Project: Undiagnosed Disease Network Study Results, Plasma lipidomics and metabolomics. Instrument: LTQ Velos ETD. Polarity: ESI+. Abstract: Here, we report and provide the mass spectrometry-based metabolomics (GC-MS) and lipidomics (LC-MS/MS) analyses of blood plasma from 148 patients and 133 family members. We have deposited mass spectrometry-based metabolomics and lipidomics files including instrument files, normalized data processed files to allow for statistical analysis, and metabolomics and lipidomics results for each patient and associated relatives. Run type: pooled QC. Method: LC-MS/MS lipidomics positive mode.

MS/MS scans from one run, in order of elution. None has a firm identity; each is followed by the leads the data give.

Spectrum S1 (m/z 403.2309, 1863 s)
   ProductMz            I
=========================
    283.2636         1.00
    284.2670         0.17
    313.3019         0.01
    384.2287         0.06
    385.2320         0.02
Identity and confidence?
Best ion formula, uncertain: C20H35O8+. A better scan would help confirm this.

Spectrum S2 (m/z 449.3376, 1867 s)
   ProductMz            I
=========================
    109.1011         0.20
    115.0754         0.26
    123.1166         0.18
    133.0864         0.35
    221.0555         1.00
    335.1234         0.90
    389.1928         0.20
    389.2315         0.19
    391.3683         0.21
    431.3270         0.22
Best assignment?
Best ion formula, uncertain: C26H45N2O4+.

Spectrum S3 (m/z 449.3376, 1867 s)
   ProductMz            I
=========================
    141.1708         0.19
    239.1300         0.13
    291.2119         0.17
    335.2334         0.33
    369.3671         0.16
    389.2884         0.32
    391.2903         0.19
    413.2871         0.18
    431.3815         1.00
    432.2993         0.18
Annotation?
Best ion formula, uncertain: C26H45N2O4+. A better scan would help confirm this. Some main peaks are unassigned, so the spectrum may be mixed.

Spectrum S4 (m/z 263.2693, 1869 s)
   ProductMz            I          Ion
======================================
    104.9922         0.06
    132.1384         1.00   C7H18NO+
    146.1541         0.02
Annotation?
Best ion formula, uncertain: C14H35N2O2+.

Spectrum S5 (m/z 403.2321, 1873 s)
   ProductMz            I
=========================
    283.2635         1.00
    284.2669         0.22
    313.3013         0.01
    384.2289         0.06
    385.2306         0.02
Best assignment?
Best ion formula, uncertain: C20H35O8+.

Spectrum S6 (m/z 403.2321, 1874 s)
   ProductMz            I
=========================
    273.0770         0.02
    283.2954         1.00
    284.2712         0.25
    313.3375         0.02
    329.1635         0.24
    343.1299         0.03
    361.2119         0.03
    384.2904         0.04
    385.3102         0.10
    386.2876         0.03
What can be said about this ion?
Best ion formula, uncertain: C20H35O8+. A better scan would help confirm this. Some main peaks are unassigned, so the spectrum may be mixed.

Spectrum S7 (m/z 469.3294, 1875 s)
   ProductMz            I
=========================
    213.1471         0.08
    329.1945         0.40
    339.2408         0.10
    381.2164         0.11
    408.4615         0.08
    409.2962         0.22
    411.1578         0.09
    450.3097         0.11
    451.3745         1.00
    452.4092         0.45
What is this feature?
Best ion formula, uncertain: C28H46NaO4+. Another ion of the same compound would help confirm this.

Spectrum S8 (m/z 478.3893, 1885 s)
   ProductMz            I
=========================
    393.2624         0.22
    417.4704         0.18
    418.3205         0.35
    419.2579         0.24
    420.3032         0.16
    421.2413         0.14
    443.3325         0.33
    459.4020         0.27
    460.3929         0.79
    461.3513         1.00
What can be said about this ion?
Best ion formula, uncertain: C29H52NO4+. Some main peaks are unassigned, so the spectrum may be mixed.

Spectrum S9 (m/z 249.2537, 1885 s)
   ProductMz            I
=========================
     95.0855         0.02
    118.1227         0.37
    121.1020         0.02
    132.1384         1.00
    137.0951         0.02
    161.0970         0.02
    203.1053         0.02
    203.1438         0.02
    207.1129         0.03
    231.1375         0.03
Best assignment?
Fragments with one fitting formula: 132.1384 C7H18NO+, 118.1227 C6H16NO+.

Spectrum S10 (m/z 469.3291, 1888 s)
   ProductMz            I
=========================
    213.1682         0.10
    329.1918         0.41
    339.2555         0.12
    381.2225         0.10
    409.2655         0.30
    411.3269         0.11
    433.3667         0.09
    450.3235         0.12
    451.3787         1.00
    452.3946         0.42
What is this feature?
Best ion formula, uncertain: C28H46NaO4+. Another ion of the same compound would help confirm this.

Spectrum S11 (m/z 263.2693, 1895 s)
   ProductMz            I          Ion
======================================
    104.9922         0.06
    132.1385         1.00   C7H18NO+
    146.1544         0.02
    219.0917         0.01
    245.2270         0.01
Best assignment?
Best ion formula, uncertain: C14H35N2O2+.

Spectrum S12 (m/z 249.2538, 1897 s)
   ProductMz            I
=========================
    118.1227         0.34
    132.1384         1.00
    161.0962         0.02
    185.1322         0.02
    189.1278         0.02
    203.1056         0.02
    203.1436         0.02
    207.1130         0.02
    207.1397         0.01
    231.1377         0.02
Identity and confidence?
Fragments with one fitting formula: 132.1384 C7H18NO+, 118.1227 C6H16NO+.

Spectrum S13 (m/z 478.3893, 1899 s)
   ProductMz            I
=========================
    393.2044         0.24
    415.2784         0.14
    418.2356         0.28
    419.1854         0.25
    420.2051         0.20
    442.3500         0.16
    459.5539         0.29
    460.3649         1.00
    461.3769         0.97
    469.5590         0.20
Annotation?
Best ion formula, uncertain: C29H52NO4+. A better scan would help confirm this. Some main peaks are unassigned, so the spectrum may be mixed.

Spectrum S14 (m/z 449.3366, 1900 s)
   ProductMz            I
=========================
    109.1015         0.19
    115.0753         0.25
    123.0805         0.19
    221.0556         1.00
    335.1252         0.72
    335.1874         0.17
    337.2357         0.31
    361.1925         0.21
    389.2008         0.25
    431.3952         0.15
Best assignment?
Best ion formula, uncertain: C26H45N2O4+. A better scan would help confirm this.

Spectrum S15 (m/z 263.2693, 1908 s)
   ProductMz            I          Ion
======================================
    104.9922         0.07
    132.1384         1.00   C7H18NO+
    146.1540         0.02
    245.2267         0.01
Identity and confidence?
Best ion formula, uncertain: C14H35N2O2+.

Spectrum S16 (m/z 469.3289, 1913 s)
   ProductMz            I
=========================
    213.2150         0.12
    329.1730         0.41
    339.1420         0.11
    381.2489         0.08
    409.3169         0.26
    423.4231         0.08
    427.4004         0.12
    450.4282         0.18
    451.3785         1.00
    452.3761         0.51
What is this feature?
Best ion formula, uncertain: C28H46NaO4+. Another ion of the same compound would help confirm this.

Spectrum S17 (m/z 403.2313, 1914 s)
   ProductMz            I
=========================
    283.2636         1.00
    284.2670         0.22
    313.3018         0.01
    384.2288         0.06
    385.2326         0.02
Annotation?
Ranked ion formulas (unconfirmed): C20H35O8+ (51% of fragment height).

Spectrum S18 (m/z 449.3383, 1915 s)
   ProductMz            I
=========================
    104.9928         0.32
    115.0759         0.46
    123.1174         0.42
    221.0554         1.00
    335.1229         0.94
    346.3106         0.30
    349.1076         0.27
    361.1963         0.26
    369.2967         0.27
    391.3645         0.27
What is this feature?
Fragments with one fitting formula: 123.1174 C9H15+, 115.0759 C6H11O2+.

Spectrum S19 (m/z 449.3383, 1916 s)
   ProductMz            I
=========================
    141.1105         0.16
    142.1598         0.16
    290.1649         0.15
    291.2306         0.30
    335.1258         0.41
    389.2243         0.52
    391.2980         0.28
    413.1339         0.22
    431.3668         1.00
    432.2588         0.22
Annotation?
Best ion formula, uncertain: C26H45N2O4+. A better scan would help confirm this. Some main peaks are unassigned, so the spectrum may be mixed.

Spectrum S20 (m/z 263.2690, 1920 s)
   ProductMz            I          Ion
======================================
    104.9922         0.06
    132.1384         1.00   C7H18NO+
    146.1543         0.02
Best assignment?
Best ion formula, uncertain: C14H35N2O2+.

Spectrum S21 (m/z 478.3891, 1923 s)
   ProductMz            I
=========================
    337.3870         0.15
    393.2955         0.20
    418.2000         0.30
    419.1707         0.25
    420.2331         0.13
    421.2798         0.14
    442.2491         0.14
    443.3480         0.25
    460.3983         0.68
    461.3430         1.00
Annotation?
Best ion formula, uncertain: C29H52NO4+. Some main peaks are unassigned, so the spectrum may be mixed.

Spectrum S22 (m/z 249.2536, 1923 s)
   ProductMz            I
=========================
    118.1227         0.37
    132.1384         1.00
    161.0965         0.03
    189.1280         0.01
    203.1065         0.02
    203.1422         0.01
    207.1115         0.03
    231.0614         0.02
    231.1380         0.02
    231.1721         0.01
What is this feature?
Fragments with one fitting formula: 132.1384 C7H18NO+, 118.1227 C6H16NO+.

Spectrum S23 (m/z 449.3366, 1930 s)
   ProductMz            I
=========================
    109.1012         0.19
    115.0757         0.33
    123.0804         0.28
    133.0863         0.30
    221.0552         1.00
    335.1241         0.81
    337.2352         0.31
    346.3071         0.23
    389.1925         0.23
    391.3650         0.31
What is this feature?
Best ion formula, uncertain: C26H45N2O4+. A better scan would help confirm this.

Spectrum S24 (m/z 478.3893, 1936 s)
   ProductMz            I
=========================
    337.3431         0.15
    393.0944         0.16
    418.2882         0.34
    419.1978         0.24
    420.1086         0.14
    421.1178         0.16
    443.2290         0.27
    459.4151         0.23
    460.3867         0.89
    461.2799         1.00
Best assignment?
Best ion formula, uncertain: C29H52NO4+. Some main peaks are unassigned, so the spectrum may be mixed.

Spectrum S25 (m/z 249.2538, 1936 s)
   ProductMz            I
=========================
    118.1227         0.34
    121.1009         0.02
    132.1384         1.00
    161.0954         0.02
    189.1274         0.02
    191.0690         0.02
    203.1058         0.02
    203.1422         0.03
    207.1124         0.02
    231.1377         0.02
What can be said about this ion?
Fragments with one fitting formula: 132.1384 C7H18NO+, 118.1227 C6H16NO+.

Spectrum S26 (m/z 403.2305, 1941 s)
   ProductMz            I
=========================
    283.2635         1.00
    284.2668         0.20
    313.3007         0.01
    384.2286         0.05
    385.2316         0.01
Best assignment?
Best ion formula, uncertain: C20H35O8+. A better scan would help confirm this.

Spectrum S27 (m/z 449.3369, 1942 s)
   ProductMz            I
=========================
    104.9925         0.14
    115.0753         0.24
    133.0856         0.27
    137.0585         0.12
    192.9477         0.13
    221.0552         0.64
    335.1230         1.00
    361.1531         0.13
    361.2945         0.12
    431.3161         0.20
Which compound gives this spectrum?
Best ion formula, uncertain: C26H45N2O4+. A better scan would help confirm this.

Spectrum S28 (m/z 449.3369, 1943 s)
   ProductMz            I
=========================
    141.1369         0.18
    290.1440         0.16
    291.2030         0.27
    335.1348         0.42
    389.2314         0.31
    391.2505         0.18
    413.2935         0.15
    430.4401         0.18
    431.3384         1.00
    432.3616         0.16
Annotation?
Best ion formula, uncertain: C26H45N2O4+. A better scan would help confirm this. Some main peaks are unassigned, so the spectrum may be mixed.

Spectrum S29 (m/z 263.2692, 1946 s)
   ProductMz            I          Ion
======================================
    104.9923         0.07
    132.1384         1.00   C7H18NO+
    146.1539         0.02
    245.2269         0.01
What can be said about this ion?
Best ion formula, uncertain: C14H35N2O2+.

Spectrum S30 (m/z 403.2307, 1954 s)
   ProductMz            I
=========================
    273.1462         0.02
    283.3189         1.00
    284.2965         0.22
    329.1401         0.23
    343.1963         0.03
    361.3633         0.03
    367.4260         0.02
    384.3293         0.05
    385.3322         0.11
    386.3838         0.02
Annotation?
Best ion formula, uncertain: C20H35O8+. A better scan would help confirm this. Some main peaks are unassigned, so the spectrum may be mixed.

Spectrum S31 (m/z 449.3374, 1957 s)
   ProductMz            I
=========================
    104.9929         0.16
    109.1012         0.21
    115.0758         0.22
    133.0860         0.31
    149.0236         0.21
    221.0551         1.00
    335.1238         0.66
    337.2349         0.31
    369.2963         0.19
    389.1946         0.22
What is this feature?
Best ion formula, uncertain: C26H45N2O4+. A better scan would help confirm this.

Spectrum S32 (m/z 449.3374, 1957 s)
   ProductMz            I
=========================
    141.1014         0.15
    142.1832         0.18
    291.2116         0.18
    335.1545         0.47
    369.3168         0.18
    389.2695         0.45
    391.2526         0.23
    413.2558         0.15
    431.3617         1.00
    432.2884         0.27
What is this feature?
Best ion formula, uncertain: C26H45N2O4+. A better scan would help confirm this.

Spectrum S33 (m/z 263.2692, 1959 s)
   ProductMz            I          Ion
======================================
    104.9922         0.07
    132.1384         1.00   C7H18NO+
    146.1541         0.02
    245.1526         0.01
Identity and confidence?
Best ion formula, uncertain: C14H35N2O2+.

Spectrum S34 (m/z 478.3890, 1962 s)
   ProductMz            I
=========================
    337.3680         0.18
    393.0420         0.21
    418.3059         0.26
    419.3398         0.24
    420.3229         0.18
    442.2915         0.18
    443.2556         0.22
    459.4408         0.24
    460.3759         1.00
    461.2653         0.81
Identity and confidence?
Best ion formula, uncertain: C29H52NO4+.
